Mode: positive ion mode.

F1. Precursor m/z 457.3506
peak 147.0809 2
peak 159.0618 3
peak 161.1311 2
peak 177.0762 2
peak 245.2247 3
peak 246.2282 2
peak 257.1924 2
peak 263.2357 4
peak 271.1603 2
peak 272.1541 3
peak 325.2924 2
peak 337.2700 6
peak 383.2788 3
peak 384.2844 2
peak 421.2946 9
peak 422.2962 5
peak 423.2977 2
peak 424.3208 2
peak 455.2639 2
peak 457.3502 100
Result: Ion formula C24H50NaO6+; adduct and structure open. This ion alone may not settle the call. Eluted at 469 s.

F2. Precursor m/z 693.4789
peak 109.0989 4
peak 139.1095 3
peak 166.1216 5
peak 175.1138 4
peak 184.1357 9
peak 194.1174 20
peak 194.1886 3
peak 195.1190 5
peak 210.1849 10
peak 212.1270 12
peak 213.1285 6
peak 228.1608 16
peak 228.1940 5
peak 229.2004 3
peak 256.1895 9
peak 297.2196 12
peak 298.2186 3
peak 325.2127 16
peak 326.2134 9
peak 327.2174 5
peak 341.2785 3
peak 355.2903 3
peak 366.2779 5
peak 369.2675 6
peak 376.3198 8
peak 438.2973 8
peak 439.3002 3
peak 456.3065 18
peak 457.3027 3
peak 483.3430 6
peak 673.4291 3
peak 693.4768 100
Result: Likely Veraguamide I, (rel)-, CCCCCC1OC(=O)C(C(C)C)N(C)C(=O)C2CCCN2C(=O)C(C(C)CC)OC(=O)C(C(C)C)N(C)C(=O)C(C(C)C)N=C(O)C1C or a close isomer (C37H64N4O8, [M+H]+). Likely class: Peptidomimetics. Eluted at 432 s.
Possible structures for C37H64N4O8 [M+H]+ (probability): Veraguamide I, (rel)-, CCCCCC1OC(=O)C(C(C)C)N(C)C(=O)C2CCCN2C(=O)C(C(C)CC)OC(=O)C(C(C)C)N(C)C(=O)C(C(C)C)N=C(O)C1C: 0.72; something else: 0.28
Peaks: 166.1216 C10H16NO+; 194.1174 C11H16NO2+; 210.1849 C13H24NO+; 212.1270 C11H18NO3+; 213.1285 C15H17O+; 228.1608 C12H22NO3+; 325.2127 C17H29N2O4+; 326.2134 C21H28NO2+; 341.2785 C19H37N2O3+; 366.2779 C25H36NO+; 369.2675 C24H35NO2+•; 376.3198 C24H42NO2+; 438.2973 C23H40N3O5+; 456.3065 C23H42N3O6+; 483.3430 C26H47N2O6+; 693.4768 C37H65N4O8+ precursor

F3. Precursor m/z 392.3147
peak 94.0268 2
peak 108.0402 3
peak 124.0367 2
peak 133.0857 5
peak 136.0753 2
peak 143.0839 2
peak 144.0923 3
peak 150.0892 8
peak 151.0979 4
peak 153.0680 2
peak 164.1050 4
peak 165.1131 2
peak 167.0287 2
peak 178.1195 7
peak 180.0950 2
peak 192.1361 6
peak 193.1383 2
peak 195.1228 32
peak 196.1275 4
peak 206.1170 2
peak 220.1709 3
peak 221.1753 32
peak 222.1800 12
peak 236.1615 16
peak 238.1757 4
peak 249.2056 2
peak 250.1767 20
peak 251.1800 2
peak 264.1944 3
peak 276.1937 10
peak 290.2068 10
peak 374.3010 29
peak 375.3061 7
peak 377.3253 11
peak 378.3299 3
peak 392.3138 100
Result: Ion formula probably C24H42NO3+. A better scan would help confirm this. Eluted at 445 s.

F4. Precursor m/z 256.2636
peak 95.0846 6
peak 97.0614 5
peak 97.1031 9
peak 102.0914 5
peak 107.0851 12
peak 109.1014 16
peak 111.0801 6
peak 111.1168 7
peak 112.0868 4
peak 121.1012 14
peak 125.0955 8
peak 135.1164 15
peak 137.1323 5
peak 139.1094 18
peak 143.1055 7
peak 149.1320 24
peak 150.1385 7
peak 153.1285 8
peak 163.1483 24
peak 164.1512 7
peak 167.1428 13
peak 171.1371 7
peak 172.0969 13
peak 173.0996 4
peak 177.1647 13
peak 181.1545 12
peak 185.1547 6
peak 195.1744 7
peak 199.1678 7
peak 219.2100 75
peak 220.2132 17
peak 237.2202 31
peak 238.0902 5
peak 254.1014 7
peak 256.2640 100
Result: Ion formula probably C16H34NO+. A better scan would help confirm this. Some main peaks are unassigned, so the spectrum may be mixed. Eluted at 466 s.

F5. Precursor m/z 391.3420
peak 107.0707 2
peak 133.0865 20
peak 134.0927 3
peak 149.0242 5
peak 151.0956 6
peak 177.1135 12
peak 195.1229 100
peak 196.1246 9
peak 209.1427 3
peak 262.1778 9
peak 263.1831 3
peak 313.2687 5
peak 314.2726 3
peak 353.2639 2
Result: Tentatively 2-[2-[2-(2-tetradecoxyethoxy)ethoxy]ethoxy]ethanol, CCCCCCCCCCCCCCOCCOCCOCCOCCO or a related isomer (C22H46O5, [M+H]+). Eluted at 471 s.
Possible structures for C22H46O5 [M+H]+ (probability): 2-[2-[2-(2-tetradecoxyethoxy)ethoxy]ethoxy]ethanol, CCCCCCCCCCCCCCOCCOCCOCCOCCO: 0.57; something else: 0.43
Peaks: 151.0956 C6H15O4+; 195.1229 C8H19O5+

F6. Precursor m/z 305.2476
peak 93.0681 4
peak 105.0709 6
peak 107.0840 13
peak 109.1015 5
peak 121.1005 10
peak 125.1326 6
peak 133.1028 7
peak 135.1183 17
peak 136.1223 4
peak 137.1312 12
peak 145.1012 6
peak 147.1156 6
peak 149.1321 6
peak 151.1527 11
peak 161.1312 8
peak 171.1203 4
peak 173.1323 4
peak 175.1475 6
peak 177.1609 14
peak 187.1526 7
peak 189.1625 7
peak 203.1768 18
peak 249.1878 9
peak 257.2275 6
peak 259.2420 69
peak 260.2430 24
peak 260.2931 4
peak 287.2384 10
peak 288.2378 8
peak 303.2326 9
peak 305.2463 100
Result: Ion formula C20H33O2+; adduct and structure open. A better scan would help confirm this. Eluted at 451 s.

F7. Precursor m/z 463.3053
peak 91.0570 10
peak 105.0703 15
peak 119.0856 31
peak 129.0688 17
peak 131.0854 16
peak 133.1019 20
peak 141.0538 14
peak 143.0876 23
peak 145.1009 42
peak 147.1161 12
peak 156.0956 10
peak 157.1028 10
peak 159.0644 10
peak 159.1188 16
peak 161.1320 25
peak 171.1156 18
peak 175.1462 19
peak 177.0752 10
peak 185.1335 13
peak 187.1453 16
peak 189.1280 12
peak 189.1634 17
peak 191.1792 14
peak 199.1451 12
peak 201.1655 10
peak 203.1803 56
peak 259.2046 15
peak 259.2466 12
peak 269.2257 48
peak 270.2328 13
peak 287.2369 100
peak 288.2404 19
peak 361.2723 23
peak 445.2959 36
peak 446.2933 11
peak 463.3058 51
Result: Ion formula probably C27H43O6+. Eluted at 463 s.
Peaks: 105.0703 C8H9+; 119.0856 C9H11+; 129.0688 C10H9+; 131.0854 C10H11+; 133.1019 C10H13+; 141.0538 C7H9O3+; 145.1009 C11H13+; 147.1161 C11H15+; 159.0644 C7H11O4+; 161.1320 C12H17+; 171.1156 C13H15+; 177.0752 C7H13O5+; 185.1335 C14H17+; 189.1280 C13H17O+; 189.1634 C14H21+; 191.1792 C14H23+; 203.1803 C15H23+; 259.2046 C18H27O+; 269.2257 C20H29+; 270.2328 C20H30+•; 287.2369 C20H31O+; 361.2723 C23H37O3+; 445.2959 C27H41O5+ (loss of H2O); 463.3058 C27H43O6+ precursor

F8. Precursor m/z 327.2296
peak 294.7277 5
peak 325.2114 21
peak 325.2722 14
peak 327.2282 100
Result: Ion formula probably C20H32NaO2+. A better scan would help confirm this. Eluted at 452 s.

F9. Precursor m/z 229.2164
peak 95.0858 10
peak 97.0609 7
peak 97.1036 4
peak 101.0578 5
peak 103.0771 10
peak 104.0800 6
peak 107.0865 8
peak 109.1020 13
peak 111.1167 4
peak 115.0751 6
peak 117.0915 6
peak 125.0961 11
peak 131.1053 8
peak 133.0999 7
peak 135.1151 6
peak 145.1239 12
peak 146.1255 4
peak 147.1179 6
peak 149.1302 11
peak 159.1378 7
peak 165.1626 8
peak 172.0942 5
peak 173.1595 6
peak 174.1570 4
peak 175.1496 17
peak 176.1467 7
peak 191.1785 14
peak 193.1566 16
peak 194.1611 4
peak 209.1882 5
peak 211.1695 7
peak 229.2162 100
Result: Ion formula C14H29O2+; adduct and structure open. A better scan would help confirm this. Eluted at 452 s.

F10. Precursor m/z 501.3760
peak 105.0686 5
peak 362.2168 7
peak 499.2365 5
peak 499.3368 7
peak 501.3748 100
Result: Ion formula C26H54NaO7+; adduct and structure open. This ion alone may not settle the call. Eluted at 466 s.

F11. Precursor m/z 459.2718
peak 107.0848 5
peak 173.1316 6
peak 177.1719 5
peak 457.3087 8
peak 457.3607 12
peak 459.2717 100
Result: Ion formula C25H40NaO6+; adduct and structure open. This ion alone may not settle the call. Eluted at 438 s.

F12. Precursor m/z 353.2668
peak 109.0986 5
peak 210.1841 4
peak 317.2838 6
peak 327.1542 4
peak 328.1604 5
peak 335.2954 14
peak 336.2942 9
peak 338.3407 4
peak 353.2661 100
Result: Ion formula probably C19H38NaO4+. A better scan would help confirm this. Eluted at 469 s.

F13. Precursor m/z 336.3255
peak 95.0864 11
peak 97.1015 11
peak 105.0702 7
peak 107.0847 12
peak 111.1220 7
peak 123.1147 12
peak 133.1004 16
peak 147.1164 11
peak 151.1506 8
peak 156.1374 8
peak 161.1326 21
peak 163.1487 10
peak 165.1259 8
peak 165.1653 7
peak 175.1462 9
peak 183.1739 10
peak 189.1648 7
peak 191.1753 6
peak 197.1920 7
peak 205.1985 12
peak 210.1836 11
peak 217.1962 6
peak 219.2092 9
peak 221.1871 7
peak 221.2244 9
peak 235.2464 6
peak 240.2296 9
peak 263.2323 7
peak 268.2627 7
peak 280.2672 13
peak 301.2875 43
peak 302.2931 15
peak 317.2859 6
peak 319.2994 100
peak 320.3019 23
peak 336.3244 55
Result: Ion formula probably C22H42NO+. Eluted at 444 s.
Peaks: 95.0864 C7H11+; 97.1015 C7H13+; 105.0702 C8H9+; 107.0847 C8H11+; 133.1004 C10H13+; 147.1164 C11H15+; 156.1374 C9H18NO+; 161.1326 C12H17+; 163.1487 C12H19+; 183.1739 C12H23O+; 219.2092 C16H27+; 268.2627 C17H34NO+ (loss of C5H8); 301.2875 C22H37+ (loss of H2O + NH3); 319.2994 C22H39O+ (loss of NH3); 336.3244 C22H42NO+ precursor

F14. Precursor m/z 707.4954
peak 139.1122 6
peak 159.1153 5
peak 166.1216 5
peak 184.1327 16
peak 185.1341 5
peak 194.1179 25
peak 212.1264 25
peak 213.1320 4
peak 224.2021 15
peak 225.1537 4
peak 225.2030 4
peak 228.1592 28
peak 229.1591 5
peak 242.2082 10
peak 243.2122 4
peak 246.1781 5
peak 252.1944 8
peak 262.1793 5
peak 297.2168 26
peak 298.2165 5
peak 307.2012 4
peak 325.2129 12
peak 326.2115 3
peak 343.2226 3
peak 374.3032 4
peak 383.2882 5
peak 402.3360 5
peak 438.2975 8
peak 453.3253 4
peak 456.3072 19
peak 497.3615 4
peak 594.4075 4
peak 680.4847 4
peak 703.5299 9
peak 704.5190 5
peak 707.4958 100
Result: Ion formula probably C38H67N4O8+. Likely class: Peptidomimetics. Eluted at 461 s.
Possible structures for C38H66N4O8 [M+H]+ (probability): CCCCCCC1OC(=O)C(C(C)C)N(C)C(=O)C2CCCN2C(=O)C(C(C)CC)OC(=O)C(C(C)C)N(C)C(=O)C(C(C)C)NC(=O)C1C (in silico): 0.11; something else: 0.89
Peaks: 139.1122 C9H15O+; 166.1216 C10H16NO+; 184.1327 C10H18NO2+; 194.1179 C11H16NO2+; 212.1264 C9H16N4O2+•; 224.2021 C14H26NO+; 228.1592 C12H22NO3+; 229.1591 C16H21O+; 262.1793 C16H24NO2+; 297.2168 C16H29N2O3+; 298.2165 C20H28NO+; 307.2012 C17H27N2O3+; 325.2129 C17H29N2O4+; 326.2115 C21H28NO2+; 343.2226 C17H31N2O5+; 402.3360 C26H44NO2+; 438.2975 C23H40N3O5+; 453.3253 C20H45N4O7+; 456.3072 C23H42N3O6+; 594.4075 C32H56N3O7+; 680.4847 C37H66N3O8+ (loss of HCN); 707.4958 C38H67N4O8+ precursor

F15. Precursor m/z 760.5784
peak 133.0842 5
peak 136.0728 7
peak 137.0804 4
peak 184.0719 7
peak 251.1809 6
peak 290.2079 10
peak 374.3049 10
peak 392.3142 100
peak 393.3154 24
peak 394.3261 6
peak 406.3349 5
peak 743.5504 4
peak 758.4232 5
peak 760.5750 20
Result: Ion formula probably C38H82NO13+. A better scan would help confirm this. Eluted at 443 s.
Peaks: 137.0804 C5H13O4+; 251.1809 C19H23+; 374.3049 C24H40NO2+; 392.3142 C24H42NO3+; 743.5504 C38H79O13+ (loss of NH3); 760.5750 C38H82NO13+ precursor

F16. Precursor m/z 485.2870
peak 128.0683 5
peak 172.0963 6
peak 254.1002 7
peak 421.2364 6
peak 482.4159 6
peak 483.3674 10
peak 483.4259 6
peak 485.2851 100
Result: Ion formula C27H42NaO6+; adduct and structure open. This ion alone may not settle the call. Eluted at 454 s.

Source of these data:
Source: Cyanobacteria
Mass spectrometer: maXis
Study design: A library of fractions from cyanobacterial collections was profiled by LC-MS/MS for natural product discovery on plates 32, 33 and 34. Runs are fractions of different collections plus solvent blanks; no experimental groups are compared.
Study: Cyanobacteria Plate 32 33 34
Keywords: cyanobacterial extracts
